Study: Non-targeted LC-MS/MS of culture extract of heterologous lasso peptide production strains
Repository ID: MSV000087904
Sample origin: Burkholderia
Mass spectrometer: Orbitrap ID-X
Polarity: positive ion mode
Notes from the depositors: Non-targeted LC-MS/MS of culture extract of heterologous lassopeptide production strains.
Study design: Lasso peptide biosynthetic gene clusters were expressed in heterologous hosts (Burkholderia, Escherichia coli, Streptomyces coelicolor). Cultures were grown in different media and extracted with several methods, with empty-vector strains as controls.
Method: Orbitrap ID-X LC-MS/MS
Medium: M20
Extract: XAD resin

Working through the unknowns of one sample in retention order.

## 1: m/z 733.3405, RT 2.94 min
- 50-100%: 245.1177 [C15H17O3+]; 326.1772 [C23H22N2+•]; 489.2437
- 15-50%: 136.0779; 148.0627; 169.1364; 197.1318 [C15H17+]; 233.1327 [C18H17+]; 261.1282 [C19H17O+]; 342.1874 [C12H28N3O8+]; 360.1983 [C12H30N3O9+]; 461.2484
- 4-15%: 84.0455; 102.0564; 181.1003 [C14H13+]; 209.0958 [C15H13O+]; 229.1221 [C15H17O2+]; 245.0861 [C7H17O9+]; 293.1192 [C8H17N6O6+]; 314.1927 [C11H28N3O7+]; 356.1518; 374.1637 [C26H20N3+]; 570.2885 [C28H44NO11+]
- 0-4%: 127.0885; 130.0518; 298.1819; 338.1414; 390.1741
Assignment: Tentative composition C34H49N6O12+. Estimated probability 0.63.

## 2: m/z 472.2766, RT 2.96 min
- 50-100%: 70.0651 [C4H8N+]
- 15-50%: 86.0963 [C5H12N+]; 169.1335 [C9H17N2O+]; 197.1283 [C10H17N2O2+]; 245.1131 [C10H17N2O5+]; 246.1163; 302.1711 [C13H24N3O5+]
- 4-15%: 71.0684; 72.0807 [C4H10N+]; 84.0443 [C4H6NO+]; 84.0807 [C5H10N+]; 127.0865 [C6H11N2O+]; 129.1022 [C6H13N2O+]; 155.0815 [C7H11N2O2+]; 199.1805 [C11H23N2O+]; 226.1551 [C11H20N3O2+]; 254.1494 [C12H20N3O3+]; 268.1662 [C13H22N3O3+]; 339.2384
- 0-4%: 116.0704; 120.0806; 130.0497; 183.1493; 215.1393; 246.1452; 359.1911; 367.2330; 472.2760 [C21H38N5O7+ precursor]
Assignment: Tentative composition C21H38N5O7+. This scan alone may not settle the call. Estimated probability 0.66.

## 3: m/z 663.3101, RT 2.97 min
- 50-100%: 306.1200 [C13H16N5O4+]; 391.2095; 419.2042
- 15-50%: 245.1133 [C10H17N2O5+]; 249.0983 [C11H13N4O3+]
- 4-15%: 110.0712 [C5H8N3+]; 221.1033 [C10H13N4O2+]; 223.0826 [C9H11N4O3+]; 235.1192 [C11H15N4O2+]; 253.1297 [C11H17N4O3+]; 278.1253 [C12H16N5O3+]; 298.1766; 663.3108 [C29H43N8O10+ precursor]
- 0-4%: 86.0599; 86.0962; 197.1287; 199.1076; 251.1496; 288.1091; 373.1985; 401.1920; 411.2607; 520.3229; 530.3079; 548.3169
Assignment: Tentative composition C29H43N8O10+. This scan alone may not settle the call. Estimated probability 0.70.

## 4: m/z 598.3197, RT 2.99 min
- 50-100%: 331.1610 [C13H23N4O6+]
- 15-50%: 127.0865 [C6H11N2O+]; 155.0814 [C7H11N2O2+]; 212.1031 [C9H14N3O3+]; 313.1507; 314.1348
- 4-15%: 86.0964 [C5H12N+]; 129.1021 [C6H13N2O+]; 167.0816 [C8H11N2O2+]; 184.1082 [C8H14N3O2+]; 216.0980 [C8H14N3O4+]; 217.0820 [C8H13N2O5+]; 234.1086; 357.2491 [C17H33N4O4+]
- 0-4%: 84.0808; 183.1491; 226.1553; 230.1138; 250.1552; 268.1659; 296.1245; 598.3182 [C26H44N7O9+ precursor]
Assignment: Tentative composition C26H44N7O9+. Estimated probability 0.51.

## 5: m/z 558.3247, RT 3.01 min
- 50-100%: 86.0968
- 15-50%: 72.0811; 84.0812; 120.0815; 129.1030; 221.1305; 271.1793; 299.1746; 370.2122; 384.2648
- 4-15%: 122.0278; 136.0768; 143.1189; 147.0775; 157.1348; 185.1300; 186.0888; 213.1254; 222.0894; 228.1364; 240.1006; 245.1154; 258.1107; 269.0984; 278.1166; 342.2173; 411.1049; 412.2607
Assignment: By mass alone: 86.0968 C5H12N+, 84.0812 C5H10N+, 72.0811 C4H10N+. Possible markers: 86.0968 (leucine or isoleucine immonium), 84.0812 (lysine or pipecolate immonium).

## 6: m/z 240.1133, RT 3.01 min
- 50-100%: 198.1028 [C12H12N3+]; 240.1139 [C14H14N3O+ precursor]
- 15-50%: 70.0650 [C4H8N+]; 84.0443 [C4H6NO+]; 84.0806; 98.0599 [C5H8NO+]; 199.0864 [C12H11N2O+]
- 4-15%: 55.0540 [C4H7+]; 72.0805; 86.0963; 89.0594; 95.0855; 99.0443; 110.0711 [C5H8N3+]; 129.1017; 152.1069; 152.8697; 170.1199; 180.1022; 204.1146
- 0-4%: 75.0362
Assignment: Ion C14H14N3O+, likely [M+H]+ of C14H13N3O; structure open. Estimated probability 0.75.

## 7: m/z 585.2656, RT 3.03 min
- 50-100%: 136.0756 [C8H10NO+]; 292.1292 [C14H18N3O4+]; 294.1450 [C14H20N3O4+]
- 15-50%: 120.0807 [C8H10N+]; 130.0497 [C5H8NO3+]; 147.0763 [C5H11N2O3+]; 181.0971 [C9H13N2O2+]
- 4-15%: 84.0443 [C4H6NO+]; 86.0599 [C4H8NO+]; 86.0963 [C5H12N+]; 189.0869 [C7H13N2O4+]; 215.1389 [C10H19N2O3+]; 258.0761; 275.1027; 277.1185; 439.1973 [C23H27N4O5+]
- 0-4%: 84.0807; 101.0708; 129.1022; 147.0441; 181.0608; 183.1493; 202.0860; 226.1189; 231.1131; 242.1501; 276.1344; 371.1925
Assignment: Tentative composition C28H37N6O8+. Estimated probability 0.58.
Chance of each structure for C28H36N6O8 [M+H]+: NC(=O)CCC(NC(=O)C(Cc1ccccc1)NC(=O)C(CCC(N)=O)NC(=O)C(N)Cc1ccc(O)cc1)C(=O)O (in silico) 0.10; CC(NC(=O)CNC(=O)C(N)Cc1ccc(O)cc1)C(=O)NC(Cc1ccccc1)C(=O)NC(CCC(N)=O)C(=O)O 0.03; something else 0.87

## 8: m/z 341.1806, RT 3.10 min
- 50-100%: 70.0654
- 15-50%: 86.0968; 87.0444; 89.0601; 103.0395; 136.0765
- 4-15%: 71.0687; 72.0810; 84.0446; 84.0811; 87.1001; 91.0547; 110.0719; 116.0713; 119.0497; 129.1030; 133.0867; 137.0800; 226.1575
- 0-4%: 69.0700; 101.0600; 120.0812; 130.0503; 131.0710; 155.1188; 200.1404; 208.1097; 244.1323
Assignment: By mass alone: 103.0395 C4H7O3+, 91.0547 C7H7+, 89.0601 C4H9O2+, 87.0444 C4H7O2+, 86.0968 C5H12N+, 84.0811 C5H10N+, 84.0446 C4H6NO+, 72.0810 C4H10N+, 70.0654 C4H8N+. Possible markers: 89.0601 (polyethylene glycol unit), 86.0968 (leucine or isoleucine immonium), 70.0654 (proline immonium).

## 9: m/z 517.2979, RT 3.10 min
- 50-100%: 70.0650 [C4H8N+]; 173.1289 [C8H17N2O2+]
- 15-50%: 72.0807 [C4H10N+]; 86.0963 [C5H12N+]; 129.1023 [C6H13N2O+]; 200.1399 [C9H18N3O2+]; 201.1239 [C9H17N2O3+]; 228.1353; 315.1680 [C15H25NO6+•]
- 4-15%: 71.0683; 74.0599 [C3H8NO+]; 84.0443 [C4H6NO+]; 84.0808 [C5H10N+]; 86.0598 [C4H8NO+]; 87.0552 [C3H7N2O+]; 101.0710 [C4H9N2O+]; 110.0714 [C5H8N3+]; 120.0808 [C8H10N+]; 127.0866 [C6H11N2O+]; 136.0760 [C8H10NO+]; 143.1176 [C7H15N2O+]; 155.1183 [C8H15N2O+]; 183.1133 [C9H15N2O2+]; 189.0876; 214.1195; 245.1143; 299.1772; 317.1819 [C13H25N4O5+]
Assignment: Tentative composition C22H41N6O8+. This ion alone may not settle the call. Estimated probability 0.57.

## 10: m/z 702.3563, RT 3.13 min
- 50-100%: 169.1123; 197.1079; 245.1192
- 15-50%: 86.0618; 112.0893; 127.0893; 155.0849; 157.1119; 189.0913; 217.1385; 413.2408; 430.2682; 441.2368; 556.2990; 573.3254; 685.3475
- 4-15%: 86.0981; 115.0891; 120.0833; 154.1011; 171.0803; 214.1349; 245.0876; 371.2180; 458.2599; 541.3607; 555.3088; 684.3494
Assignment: Losses from the precursor: C6H10O4 to 556.2990. By mass alone: 155.0849 C12H11+.

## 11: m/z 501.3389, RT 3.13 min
- 50-100%: 86.0964 [C5H12N+]; 129.1022 [C6H13N2O+]
- 15-50%: 84.0444 [C4H6NO+]; 84.0808 [C5H10N+]; 102.0549 [C4H8NO2+]; 130.0499 [C5H8NO3+]; 143.1179 [C7H15N2O+]; 148.0603 [C5H10NO4+]; 197.1282 [C10H17N2O2+]; 241.0817 [C10H13N2O5+]; 259.0921 [C10H15N2O6+]; 271.1760 [C12H23N4O3+]; 299.1707 [C13H23N4O4+]
- 4-15%: 70.0652 [C4H8N+]; 120.0807 [C8H10N+]; 129.0660 [C5H9N2O2+]; 141.0659 [C6H9N2O2+]; 157.1335 [C8H17N2O+]; 185.1284 [C9H17N2O2+]; 186.0873 [C7H12N3O3+]; 203.1389 [C9H19N2O3+]; 225.1233 [C11H17N2O3+]; 228.1342 [C10H18N3O3+]; 317.1815 [C13H25N4O5+]; 331.2333 [C15H31N4O4+]; 384.2588 [C18H34N5O4+]; 412.2905 [C20H38N5O4+]
- 0-4%: 394.2806
Assignment: Ion C23H45N6O6+, likely [M+H]+ of C23H44N6O6; structure open. This scan alone may not settle the call. Estimated probability 0.75.

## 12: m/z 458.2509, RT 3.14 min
- 50-100%: 70.0648 [C4H8N+]
- 15-50%: 72.0805 [C4H10N+]; 86.0960 [C5H12N+]; 112.0865 [C5H10N3+]; 129.1018 [C6H13N2O+]; 157.1080 [C6H13N4O+]; 169.1081 [C7H13N4O+]; 197.1029 [C8H13N4O2+]; 430.2564 [C21H32N7O3+]; 458.2502 [C22H32N7O4+ precursor]
- 4-15%: 84.0441 [C4H6NO+]; 84.0805 [C5H10N+]; 115.0862 [C5H11N2O+]; 116.0702 [C5H10NO2+]; 120.0804 [C8H10N+]; 127.0862 [C6H11N2O+]; 133.0605 [C4H9N2O3+]; 140.0814 [C6H10N3O+]; 155.0810 [C7H11N2O2+]; 185.1645 [C10H21N2O+]; 199.1801 [C11H23N2O+]; 214.1296 [C8H16N5O2+]; 217.1334 [C13H17N2O+]; 227.1751 [C12H23N2O2+]; 231.0977 [C10H11N6O+]; 232.1290 [C9H18N3O4+]; 311.1823 [C13H23N6O3+]; 413.2295 [C21H29N6O3+]
Assignment: Ion C22H32N7O4+, likely [M+H]+ of C22H31N7O4; structure open. Estimated probability 0.74.
Chance of each structure for C22H31N7O4 [M+H]+: N=C(N)NCCCC1NC(=O)CNC(=O)C2CCCN2C(=O)C(Cc2ccccc2)NC1=O (in silico) 0.10; N=C(N)NCCCC1NC(=O)C(Cc2ccccc2)NC(=O)C2CCCN2C(=O)CNC1=O (in silico) 0.03; something else 0.87

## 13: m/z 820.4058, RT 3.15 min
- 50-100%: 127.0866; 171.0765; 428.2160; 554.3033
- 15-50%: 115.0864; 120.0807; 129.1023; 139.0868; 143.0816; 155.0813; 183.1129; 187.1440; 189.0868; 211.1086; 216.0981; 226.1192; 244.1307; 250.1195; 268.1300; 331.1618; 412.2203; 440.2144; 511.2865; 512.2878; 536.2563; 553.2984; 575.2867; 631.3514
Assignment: By mass alone: 171.0765 C7H11N2O3+, 155.0813 C7H11N2O2+, 143.0816 C6H11N2O2+, 139.0868 C7H11N2O+, 129.1023 C6H13N2O+, 127.0866 C6H11N2O+, 120.0807 C8H10N+, 115.0864 C5H11N2O+. Possible markers: 120.0807 (phenylalanine immonium).

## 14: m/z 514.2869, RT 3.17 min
- 50-100%: 70.0649 [C4H8N+]; 72.0805 [C4H10N+]; 86.0961 [C5H12N+]
- 15-50%: 185.1649 [C10H21N2O+]; 189.1233 [C8H17N2O3+]; 245.1136 [C10H17N2O5+]
- 4-15%: 84.0441 [C4H6NO+]; 110.0710 [C5H8N3+]; 116.0703 [C5H10NO2+]; 120.0806 [C8H10N+]; 136.0755 [C8H10NO+]; 169.1334 [C9H17N2O+]; 181.0971 [C9H13N2O2+]; 197.1283 [C10H17N2O2+]; 199.1078 [C9H15N2O3+]; 209.0921 [C10H13N2O3+]; 213.1600 [C11H21N2O2+]; 227.1027 [C10H15N2O4+]; 280.1661 [C14H22N3O3+]; 283.1450; 326.1708 [C15H24N3O5+]; 342.1665 [C15H24N3O6+]; 393.2512; 514.2924 [C23H40N5O8+ precursor]
- 0-4%: 71.0682; 129.1020; 201.1236; 288.1929
Assignment: Ion C23H40N5O8+, likely [M+H]+ of C23H39N5O8; structure open. This scan alone may not settle the call. Estimated probability 0.90.
Chance of each structure for C23H39N5O8 [M+H]+: CC(C)CC(NC(=O)C(CCC(=O)O)NC(=O)CNC(=O)C1CCCN1C(=O)C(N)C(C)C)C(=O)O (in silico) 0.07; CCC(C)C(NC(=O)C(CCC(=O)O)NC(=O)CNC(=O)C1CCCN1C(=O)C(N)C(C)C)C(=O)O (in silico) 0.03; something else 0.90

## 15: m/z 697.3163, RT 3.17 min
- 50-100%: 568.2765; 697.3201 [C32H46N6NaO10+ precursor]
- 15-50%: 86.0599 [C4H8NO+]; 86.0962 [C5H12N+]; 127.0865 [C6H11N2O+]; 171.0766 [C7H11N2O3+]; 189.0873; 425.2186; 471.2228
- 4-15%: 84.0443 [C4H6NO+]; 84.0806 [C5H10N+]; 110.0710 [C5H8N3+]; 115.0867 [C5H11N2O+]; 120.0809 [C8H10N+]; 129.1021 [C6H13N2O+]; 143.0814 [C6H11N2O2+]; 155.0816 [C7H11N2O2+]; 156.0761 [C6H10N3O2+]; 187.1074 [C8H15N2O3+]; 226.1187 [C10H16N3O3+]; 238.1186 [C11H16N3O3+]; 245.1144; 268.1313 [C15H19NNaO2+]; 304.1143; 398.1697; 453.2147; 527.2098
- 0-4%: 211.1065
Assignment: Ion C32H46N6NaO10+, likely [M+Na]+ of C32H46N6O10; structure open. This ion alone may not settle the call. Estimated probability 0.90.

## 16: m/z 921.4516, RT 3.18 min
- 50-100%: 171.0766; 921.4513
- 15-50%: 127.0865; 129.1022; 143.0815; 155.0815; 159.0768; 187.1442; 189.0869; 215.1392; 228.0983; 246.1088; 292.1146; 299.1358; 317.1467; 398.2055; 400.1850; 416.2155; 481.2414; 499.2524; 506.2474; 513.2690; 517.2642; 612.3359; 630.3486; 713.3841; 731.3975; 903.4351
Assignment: By mass alone: 171.0766 C7H11N2O3+, 159.0768 C6H11N2O3+, 155.0815 C7H11N2O2+, 143.0815 C6H11N2O2+, 129.1022 C6H13N2O+, 127.0865 C6H11N2O+.

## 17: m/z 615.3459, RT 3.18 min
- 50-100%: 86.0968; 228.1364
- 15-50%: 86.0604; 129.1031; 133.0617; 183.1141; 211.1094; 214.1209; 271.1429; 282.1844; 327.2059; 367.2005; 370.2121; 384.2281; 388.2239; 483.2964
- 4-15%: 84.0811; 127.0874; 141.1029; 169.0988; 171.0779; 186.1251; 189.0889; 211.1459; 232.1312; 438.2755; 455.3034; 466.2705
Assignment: By mass alone: 141.1029 C7H13N2O+, 86.0968 C5H12N+, 86.0604 C4H8NO+, 84.0811 C5H10N+. Possible markers: 86.0968 (leucine or isoleucine immonium).

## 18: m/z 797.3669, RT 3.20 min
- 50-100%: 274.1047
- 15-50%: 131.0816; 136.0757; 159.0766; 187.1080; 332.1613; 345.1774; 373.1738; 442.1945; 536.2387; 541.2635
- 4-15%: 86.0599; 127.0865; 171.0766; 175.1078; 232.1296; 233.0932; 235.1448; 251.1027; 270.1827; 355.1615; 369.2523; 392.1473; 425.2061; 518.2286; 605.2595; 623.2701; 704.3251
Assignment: By mass alone: 171.0766 C7H11N2O3+, 159.0766 C6H11N2O3+, 136.0757 C8H10NO+, 131.0816 C5H11N2O2+, 127.0865 C6H11N2O+, 86.0599 C4H8NO+. Possible markers: 136.0757 (tyrosine immonium).

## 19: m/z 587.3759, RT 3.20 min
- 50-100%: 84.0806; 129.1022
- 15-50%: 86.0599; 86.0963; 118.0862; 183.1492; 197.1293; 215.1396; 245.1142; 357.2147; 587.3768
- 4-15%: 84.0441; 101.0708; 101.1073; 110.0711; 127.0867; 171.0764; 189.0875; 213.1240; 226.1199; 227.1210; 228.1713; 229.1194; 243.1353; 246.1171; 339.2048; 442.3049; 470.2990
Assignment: By mass alone: 171.0764 C7H11N2O3+, 129.1022 C6H13N2O+, 127.0867 C6H11N2O+, 118.0862 C5H12NO2+, 110.0711 C5H8N3+, 101.1073 C5H13N2+, 101.0708 C4H9N2O+, 86.0963 C5H12N+, 86.0599 C4H8NO+, 84.0806 C5H10N+, 84.0441 C4H6NO+. Possible markers: 86.0963 (leucine or isoleucine immonium), 84.0806 (lysine or pipecolate immonium).
